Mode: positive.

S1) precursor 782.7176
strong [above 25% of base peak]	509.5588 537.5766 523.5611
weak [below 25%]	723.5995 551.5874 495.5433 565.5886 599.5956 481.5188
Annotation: Best ion formula, uncertain: C48H96NO6+. Observed at 70.0 min.

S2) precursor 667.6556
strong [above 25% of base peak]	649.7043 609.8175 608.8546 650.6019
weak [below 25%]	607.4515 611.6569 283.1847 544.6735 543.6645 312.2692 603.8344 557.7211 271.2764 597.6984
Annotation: Likely inorganic or metal-containing ion. Observed at 69.5 min.

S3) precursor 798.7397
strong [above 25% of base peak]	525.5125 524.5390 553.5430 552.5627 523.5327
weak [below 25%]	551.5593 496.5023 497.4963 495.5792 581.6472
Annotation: Best ion formula, uncertain: C49H98NO6+. What was isolated is the M+2 isotope of that ion. Observed at 70.5 min.

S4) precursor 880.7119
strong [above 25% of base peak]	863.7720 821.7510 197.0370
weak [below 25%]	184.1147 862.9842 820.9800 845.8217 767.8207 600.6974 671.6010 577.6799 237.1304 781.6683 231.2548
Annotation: Best ion formula, uncertain: C52H99NO7P+. This scan alone may not settle the call. Much of the strong signal is not assigned to this ion. Observed at 69.4 min.

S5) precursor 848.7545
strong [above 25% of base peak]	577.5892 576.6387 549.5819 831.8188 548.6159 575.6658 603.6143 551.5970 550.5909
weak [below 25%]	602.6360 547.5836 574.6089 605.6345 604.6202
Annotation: Best ion formula, uncertain: C53H100NO6+. What was isolated is the M+2 isotope of that ion. Observed at 69.9 min.

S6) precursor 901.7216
strong [above 25% of base peak]	901.7212 [C57H98NaO6+ precursor] 645.4835 [C41H66NaO4+]
weak [below 25%]	551.5011 623.5012 573.4838 351.2282 [C22H32NaO2+] 646.4865 624.5048 184.0727 552.5046 617.4525 [C39H62NaO4+] 574.4865 673.5134 [C43H70NaO4+] 239.2363 [C16H31O+]
Annotation: Best ion formula, uncertain: C57H98NaO6+. Observed at 70.3 min.

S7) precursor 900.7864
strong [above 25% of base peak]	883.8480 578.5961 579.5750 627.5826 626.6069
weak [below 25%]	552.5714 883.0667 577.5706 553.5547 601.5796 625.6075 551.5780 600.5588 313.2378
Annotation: Best ion formula, uncertain: C57H104NO6+. What was isolated is the M+2 isotope of that ion. Observed at 70.6 min.

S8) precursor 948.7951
strong [above 25% of base peak]	603.6036 [C41H79O2+] 649.5914 [C45H77O2+] 931.8218
weak [below 25%]	311.2394 339.3215 293.2079 604.2769
Annotation: Best ion formula, uncertain: C61H106NO6+. Observed at 70.3 min.

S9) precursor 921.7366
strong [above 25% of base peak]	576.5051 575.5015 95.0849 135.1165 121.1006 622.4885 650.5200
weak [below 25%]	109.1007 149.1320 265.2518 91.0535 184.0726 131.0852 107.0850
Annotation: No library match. Formula: undetermined. By mass alone: 149.1320 C11H17+, 135.1165 C10H15+, 131.0852 C10H11+, 121.1006 C9H13+, 109.1007 C8H13+, 107.0850 C8H11+, 95.0849 C7H11+, 91.0535 C7H7+. Commonly read as 91.0535 (benzyl or tropylium), though other structures fit. Observed at 69.4 min.

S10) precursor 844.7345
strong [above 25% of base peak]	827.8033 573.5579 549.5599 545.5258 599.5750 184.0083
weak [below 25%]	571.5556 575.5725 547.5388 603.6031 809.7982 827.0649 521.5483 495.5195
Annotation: Best ion formula, uncertain: C53H98NO6+. This scan alone may not settle the call. Observed at 69.3 min.

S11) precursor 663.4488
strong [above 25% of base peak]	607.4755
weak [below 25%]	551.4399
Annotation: Ion formula C42H64O4P+; adduct and structure open. This scan alone may not settle the call. Observed at 70.5 min.

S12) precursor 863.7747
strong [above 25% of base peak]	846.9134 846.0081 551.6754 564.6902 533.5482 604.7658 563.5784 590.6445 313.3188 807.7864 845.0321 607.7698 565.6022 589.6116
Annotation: Best ion formula, uncertain: C53H103N2O6+. This ion alone may not settle the call. Observed at 70.5 min.

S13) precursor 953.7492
strong [above 25% of base peak]	671.6346 [C45H83O3+] 625.6553 672.6425 [C45H84O3+•]
weak [below 25%]	626.6470 936.0160 351.3023 649.5957 603.7017 840.8411 937.0304 841.8585 606.6897 605.7589 894.0682
Annotation: Best ion formula, uncertain: C61H102NaO6+. Observed at 70.4 min.

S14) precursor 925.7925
strong [above 25% of base peak]	908.8488 579.6169 [C38H79N2O+] 578.6378 626.5998 [C43H78O2+•]
weak [below 25%]	580.6130 625.6132 [C40H81O4+] 907.9523 652.6366 [C45H82NO+] 577.6368 [C39H81N2+] 576.6068 [C39H78NO+] 654.6422 [C44H82N2O+•] 651.6270 [C42H83O4+] 604.6347 [C41H82NO+] 575.6067
Annotation: Best ion formula, uncertain: C58H105N2O6+. This ion alone may not settle the call. Observed at 70.4 min.

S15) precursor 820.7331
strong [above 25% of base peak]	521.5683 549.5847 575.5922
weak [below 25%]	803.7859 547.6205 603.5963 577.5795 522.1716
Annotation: Best ion formula, uncertain: C51H98NO6+. This scan alone may not settle the call. Observed at 69.7 min.

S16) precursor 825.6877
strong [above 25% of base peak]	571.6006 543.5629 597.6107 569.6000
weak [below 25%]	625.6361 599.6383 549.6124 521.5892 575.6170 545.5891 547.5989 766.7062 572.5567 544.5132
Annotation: Ion formula C51H94NaO6+; adduct and structure open. This scan alone may not settle the call. Observed at 69.8 min.

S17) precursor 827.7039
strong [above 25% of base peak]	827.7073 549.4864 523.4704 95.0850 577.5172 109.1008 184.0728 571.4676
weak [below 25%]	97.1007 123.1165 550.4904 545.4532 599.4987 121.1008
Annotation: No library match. Formula: undetermined. By mass alone: 123.1165 C9H15+, 121.1008 C9H13+, 109.1008 C8H13+, 97.1007 C7H13+, 95.0850 C7H11+. Observed at 70.5 min.

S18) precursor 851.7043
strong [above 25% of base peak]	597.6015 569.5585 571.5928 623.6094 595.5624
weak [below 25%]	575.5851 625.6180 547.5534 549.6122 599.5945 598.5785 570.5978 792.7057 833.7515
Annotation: Ion formula C53H96NaO6+; adduct and structure open. This scan alone may not settle the call. Observed at 69.9 min.

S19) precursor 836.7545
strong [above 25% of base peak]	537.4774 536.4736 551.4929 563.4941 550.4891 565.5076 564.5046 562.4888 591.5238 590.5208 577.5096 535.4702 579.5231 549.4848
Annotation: Best ion formula, uncertain: C52H100NO6+. What was isolated is the M+2 isotope of that ion. Observed at 70.2 min.

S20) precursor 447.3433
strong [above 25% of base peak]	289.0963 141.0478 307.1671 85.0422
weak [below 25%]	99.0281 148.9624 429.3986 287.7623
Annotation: Best ion formula, uncertain: C28H47O4+. This scan alone may not settle the call. Much of the strong signal is not assigned to this ion. Observed at 69.8 min.

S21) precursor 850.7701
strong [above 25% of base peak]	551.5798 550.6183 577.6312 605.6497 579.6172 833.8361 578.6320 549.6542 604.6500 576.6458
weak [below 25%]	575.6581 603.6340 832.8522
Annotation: Best ion formula, uncertain: C53H102NO6+. What was isolated is the M+2 isotope of that ion. Observed at 70.5 min.

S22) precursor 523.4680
strong [above 25% of base peak]	523.4695 [C33H63O4+ precursor] 95.0850 [C7H11+] 109.1008 [C8H13+]
weak [below 25%]	123.1165 [C9H15+] 211.2050 [C14H27O+] 97.1006 [C7H13+] 239.2365 [C16H31O+] 137.1322 [C10H17+] 111.1164 [C8H15+] 151.1478 [C11H19+] 121.1009 [C9H13+] 193.1945 [C14H25+] 221.2254 [C16H29+] 135.1165 [C10H15+]
Annotation: Best ion formula, uncertain: C33H63O4+. Observed at 69.7 min.

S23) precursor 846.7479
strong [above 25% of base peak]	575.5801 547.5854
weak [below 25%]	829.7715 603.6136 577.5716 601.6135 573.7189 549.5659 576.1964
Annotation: Ion formula C53H100NO6+; adduct and structure open. This scan alone may not settle the call. Observed at 69.7 min.

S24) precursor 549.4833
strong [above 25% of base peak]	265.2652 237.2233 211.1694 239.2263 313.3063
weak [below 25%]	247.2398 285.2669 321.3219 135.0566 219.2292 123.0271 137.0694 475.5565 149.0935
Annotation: Ion formula C35H65O4+; adduct and structure open. This scan alone may not settle the call. Observed at 69.7 min.

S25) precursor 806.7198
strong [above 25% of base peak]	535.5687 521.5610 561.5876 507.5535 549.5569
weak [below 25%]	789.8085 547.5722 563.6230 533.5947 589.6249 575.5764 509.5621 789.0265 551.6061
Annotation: Ion formula C50H96NO6+; adduct and structure open. This scan alone may not settle the call. Observed at 69.3 min.

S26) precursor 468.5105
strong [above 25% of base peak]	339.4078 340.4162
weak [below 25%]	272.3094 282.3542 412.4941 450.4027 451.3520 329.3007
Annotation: Ion formula C31H66NO+; adduct and structure open. This scan alone may not settle the call. Much of the strong signal is not assigned to this ion. Observed at 70.2 min.

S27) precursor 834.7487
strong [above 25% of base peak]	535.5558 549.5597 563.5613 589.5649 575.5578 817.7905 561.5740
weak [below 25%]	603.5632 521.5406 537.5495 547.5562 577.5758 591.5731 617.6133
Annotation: Ion formula C52H100NO6+; adduct and structure open. This scan alone may not settle the call. Observed at 70.1 min.

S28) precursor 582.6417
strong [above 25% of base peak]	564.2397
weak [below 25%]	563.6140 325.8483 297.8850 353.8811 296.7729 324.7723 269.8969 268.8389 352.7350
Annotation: Likely inorganic or metal-containing ion. Observed at 69.6 min.

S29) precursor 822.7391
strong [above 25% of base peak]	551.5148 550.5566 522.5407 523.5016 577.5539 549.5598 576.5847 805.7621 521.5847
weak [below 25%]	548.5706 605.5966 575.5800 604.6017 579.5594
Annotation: Best ion formula, uncertain: C51H98NO6+. What was isolated is the M+2 isotope of that ion. Observed at 69.7 min.

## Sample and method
Species: Homo sapiens
Mass spectrometer: LTQ Orbitrap Velos
Run details: treatment: mock infection; time: 18 hours; method: lipidomics, positive mode; material: Calu-3 2B4 cells
Project: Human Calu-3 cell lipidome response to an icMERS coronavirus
